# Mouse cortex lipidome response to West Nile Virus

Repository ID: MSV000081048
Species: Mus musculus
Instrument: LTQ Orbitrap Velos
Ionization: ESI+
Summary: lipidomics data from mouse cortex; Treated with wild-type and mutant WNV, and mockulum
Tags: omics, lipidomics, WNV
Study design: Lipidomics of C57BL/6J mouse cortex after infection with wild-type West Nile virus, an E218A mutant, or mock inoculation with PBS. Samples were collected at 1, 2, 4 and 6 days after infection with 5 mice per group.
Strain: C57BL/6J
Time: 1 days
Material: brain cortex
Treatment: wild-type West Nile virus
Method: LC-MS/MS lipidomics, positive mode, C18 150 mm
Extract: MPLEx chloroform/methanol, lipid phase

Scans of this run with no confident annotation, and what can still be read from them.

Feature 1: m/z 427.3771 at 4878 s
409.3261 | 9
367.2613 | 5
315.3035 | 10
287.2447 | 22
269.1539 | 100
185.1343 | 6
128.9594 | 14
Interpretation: Ion formula C26H51O4+; adduct and structure open. A better scan would help confirm this. Much of the strong signal is not assigned to this ion.

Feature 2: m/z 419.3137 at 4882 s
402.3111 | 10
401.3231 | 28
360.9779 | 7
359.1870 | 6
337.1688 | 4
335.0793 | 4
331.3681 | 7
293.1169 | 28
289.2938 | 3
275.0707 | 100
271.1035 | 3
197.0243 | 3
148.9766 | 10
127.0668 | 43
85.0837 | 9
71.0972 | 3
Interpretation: Ion formula probably C26H43O4+. A better scan would help confirm this. Much of the strong signal is not assigned to this ion.

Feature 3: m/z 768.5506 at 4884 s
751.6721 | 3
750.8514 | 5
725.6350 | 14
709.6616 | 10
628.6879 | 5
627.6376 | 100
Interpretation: Ion formula probably C43H79NO8P+. A better scan would help confirm this. Much of the strong signal is not assigned to this ion.

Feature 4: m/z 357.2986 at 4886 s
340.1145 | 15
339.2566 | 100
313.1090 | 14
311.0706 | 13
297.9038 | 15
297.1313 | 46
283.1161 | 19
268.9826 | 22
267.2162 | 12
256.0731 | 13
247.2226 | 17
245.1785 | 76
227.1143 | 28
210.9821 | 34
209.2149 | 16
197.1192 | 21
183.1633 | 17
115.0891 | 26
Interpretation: Ion formula probably C21H41O4+. A better scan would help confirm this. Much of the strong signal is not assigned to this ion.

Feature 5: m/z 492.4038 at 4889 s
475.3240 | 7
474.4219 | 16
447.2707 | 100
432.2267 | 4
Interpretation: Ion formula probably C30H54NO4+. A better scan would help confirm this. Much of the strong signal is not assigned to this ion.

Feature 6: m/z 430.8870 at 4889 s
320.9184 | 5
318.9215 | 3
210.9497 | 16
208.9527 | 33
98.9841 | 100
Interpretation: Likely inorganic or metal-containing ion.

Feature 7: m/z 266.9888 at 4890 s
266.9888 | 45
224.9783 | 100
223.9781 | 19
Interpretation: Likely inorganic or metal-containing ion.

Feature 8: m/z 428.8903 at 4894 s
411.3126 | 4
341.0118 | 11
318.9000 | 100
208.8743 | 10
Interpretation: Likely inorganic or metal-containing ion. A better scan would help confirm this.

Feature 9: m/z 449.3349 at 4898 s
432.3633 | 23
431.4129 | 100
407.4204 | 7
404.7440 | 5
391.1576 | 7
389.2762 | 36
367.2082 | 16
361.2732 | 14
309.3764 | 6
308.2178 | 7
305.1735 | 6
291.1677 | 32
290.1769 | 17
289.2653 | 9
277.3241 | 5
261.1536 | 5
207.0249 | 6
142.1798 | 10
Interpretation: Ion formula probably C26H45N2O4+. A better scan would help confirm this.

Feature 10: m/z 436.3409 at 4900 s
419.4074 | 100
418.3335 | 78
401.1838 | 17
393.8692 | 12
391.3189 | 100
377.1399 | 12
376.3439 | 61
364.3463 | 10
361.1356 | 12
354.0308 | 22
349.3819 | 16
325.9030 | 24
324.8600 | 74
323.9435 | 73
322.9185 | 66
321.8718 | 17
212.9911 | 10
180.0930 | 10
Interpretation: Ion formula probably C26H46NO4+.

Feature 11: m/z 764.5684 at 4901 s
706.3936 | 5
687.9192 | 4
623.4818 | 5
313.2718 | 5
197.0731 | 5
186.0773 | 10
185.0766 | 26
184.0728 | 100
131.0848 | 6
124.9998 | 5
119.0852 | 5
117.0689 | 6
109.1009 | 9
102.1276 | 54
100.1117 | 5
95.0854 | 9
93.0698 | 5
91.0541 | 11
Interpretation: By mass alone: 131.0848 C10H11+, 119.0852 C9H11+, 109.1009 C8H13+, 102.1276 C6H16N+, 100.1117 C6H14N+, 95.0854 C7H11+, 91.0541 C7H7+.

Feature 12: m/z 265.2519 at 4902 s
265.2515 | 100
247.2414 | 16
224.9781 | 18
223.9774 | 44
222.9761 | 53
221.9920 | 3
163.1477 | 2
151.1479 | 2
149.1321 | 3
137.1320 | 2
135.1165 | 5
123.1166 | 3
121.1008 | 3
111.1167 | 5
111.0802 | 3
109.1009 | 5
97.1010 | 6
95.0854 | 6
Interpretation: Ion formula C18H33O+; adduct and structure open.

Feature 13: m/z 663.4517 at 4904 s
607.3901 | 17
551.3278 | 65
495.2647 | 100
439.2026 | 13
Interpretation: [M+H]+ of C42H63O4P, probably Tris(2,4-di-tert-butylphenyl)phosphate, CC(C)(C)c1ccc(OP(=O)(Oc2ccc(C(C)(C)C)cc2C(C)(C)C)Oc2ccc(C(C)(C)C)cc2C(C)(C)C)c(C(C)(C)C)c1.
Assigned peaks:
  439.2026 = C26H32O4P+
  495.2647 = C30H40O4P+
  551.3278 = C34H48O4P+
  607.3901 = C38H56O4P+
Ranked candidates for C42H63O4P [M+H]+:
  Tris(2,4-di-tert-butylphenyl)phosphate, CC(C)(C)c1ccc(OP(=O)(Oc2ccc(C(C)(C)C)cc2C(C)(C)C)Oc2ccc(C(C)(C)C)cc2C(C)(C)C)c(C(C)(C)C)c1 80%
  tris(3,5-ditert-butylphenyl) phosphate, CC(C)(C)c1cc(OP(=O)(Oc2cc(C(C)(C)C)cc(C(C)(C)C)c2)Oc2cc(C(C)(C)C)cc(C(C)(C)C)c2)cc(C(C)(C)C)c1 4%
  other 16%

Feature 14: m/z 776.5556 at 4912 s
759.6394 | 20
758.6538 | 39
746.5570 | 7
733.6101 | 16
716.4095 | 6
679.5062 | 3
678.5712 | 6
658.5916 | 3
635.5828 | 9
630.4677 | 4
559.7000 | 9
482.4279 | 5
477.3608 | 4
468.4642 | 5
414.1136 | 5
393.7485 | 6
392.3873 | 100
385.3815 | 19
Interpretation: Ion formula probably C45H79NO7P+. A better scan would help confirm this.
Assigned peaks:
  385.3815 = C28H49+
  392.3873 = C26H50NO+

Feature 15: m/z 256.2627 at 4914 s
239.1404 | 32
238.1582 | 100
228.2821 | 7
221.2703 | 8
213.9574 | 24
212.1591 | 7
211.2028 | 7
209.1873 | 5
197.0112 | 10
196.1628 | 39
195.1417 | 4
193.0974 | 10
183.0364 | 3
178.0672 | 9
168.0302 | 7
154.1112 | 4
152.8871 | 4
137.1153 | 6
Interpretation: Ion formula probably C16H34NO+. A better scan would help confirm this.

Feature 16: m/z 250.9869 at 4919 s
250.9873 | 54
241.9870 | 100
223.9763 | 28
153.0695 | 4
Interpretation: Likely inorganic or metal-containing ion.

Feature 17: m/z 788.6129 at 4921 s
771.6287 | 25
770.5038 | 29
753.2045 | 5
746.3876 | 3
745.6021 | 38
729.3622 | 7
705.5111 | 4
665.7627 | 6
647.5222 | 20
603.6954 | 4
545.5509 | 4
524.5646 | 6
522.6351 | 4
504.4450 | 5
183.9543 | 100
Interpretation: Ion formula probably C44H87NO8P+.

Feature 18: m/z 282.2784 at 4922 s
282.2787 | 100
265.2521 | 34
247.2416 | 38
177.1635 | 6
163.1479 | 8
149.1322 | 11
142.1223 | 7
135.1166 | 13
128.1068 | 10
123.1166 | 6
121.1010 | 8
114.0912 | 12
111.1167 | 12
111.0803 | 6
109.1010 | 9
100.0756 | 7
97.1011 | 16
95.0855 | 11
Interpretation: Tentatively the lipid FA 18:1 amide (C18H35NO, [M+H]+).
Assigned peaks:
  95.0855 = C7H11+
  97.1011 = C7H13+
  100.0756 = C5H10NO+
  109.1010 = C8H13+
  111.0803 = C7H11O+
  111.1167 = C8H15+
  114.0912 = C6H12NO+
  121.1010 = C9H13+
  123.1166 = C9H15+
  128.1068 = C7H14NO+
  135.1166 = C10H15+
  142.1223 = C8H16NO+
  149.1322 = C11H17+
  247.2416 = C18H31+
  265.2521 = C18H33O+
  282.2787 = precursor

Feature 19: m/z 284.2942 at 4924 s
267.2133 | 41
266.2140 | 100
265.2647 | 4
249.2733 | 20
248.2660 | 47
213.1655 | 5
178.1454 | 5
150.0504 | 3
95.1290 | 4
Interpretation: Ion formula probably C18H38NO+.

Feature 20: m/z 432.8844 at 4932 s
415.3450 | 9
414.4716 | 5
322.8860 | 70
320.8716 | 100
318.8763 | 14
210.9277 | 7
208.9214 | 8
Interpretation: Likely inorganic or metal-containing ion. A better scan would help confirm this.

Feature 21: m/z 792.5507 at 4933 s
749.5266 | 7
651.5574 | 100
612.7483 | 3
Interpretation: Ion formula probably C45H79NO8P+.

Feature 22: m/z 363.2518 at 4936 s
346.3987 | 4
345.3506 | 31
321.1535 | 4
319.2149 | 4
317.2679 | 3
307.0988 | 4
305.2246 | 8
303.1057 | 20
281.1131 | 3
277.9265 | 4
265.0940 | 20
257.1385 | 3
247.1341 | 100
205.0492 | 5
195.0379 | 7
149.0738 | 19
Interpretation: Ion formula probably C22H35O4+.

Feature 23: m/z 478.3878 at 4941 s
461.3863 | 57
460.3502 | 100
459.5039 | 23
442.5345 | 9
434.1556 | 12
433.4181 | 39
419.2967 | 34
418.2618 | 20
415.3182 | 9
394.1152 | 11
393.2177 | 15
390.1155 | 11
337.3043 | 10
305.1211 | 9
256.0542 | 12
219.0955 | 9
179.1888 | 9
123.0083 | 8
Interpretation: Ion formula probably C29H52NO4+.

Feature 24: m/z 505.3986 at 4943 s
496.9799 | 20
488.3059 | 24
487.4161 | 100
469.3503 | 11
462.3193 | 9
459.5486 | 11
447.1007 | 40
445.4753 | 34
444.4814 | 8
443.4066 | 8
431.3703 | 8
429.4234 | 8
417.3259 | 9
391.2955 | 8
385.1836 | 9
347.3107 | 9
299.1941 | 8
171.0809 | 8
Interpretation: Ion formula probably C30H53N2O4+. A better scan would help confirm this. Much of the strong signal is not assigned to this ion.

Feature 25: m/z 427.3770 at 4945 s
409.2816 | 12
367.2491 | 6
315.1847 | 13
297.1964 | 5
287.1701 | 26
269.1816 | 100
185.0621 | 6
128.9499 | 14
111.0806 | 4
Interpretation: Ion formula C26H51O4+; adduct and structure open. A better scan would help confirm this. Much of the strong signal is not assigned to this ion.
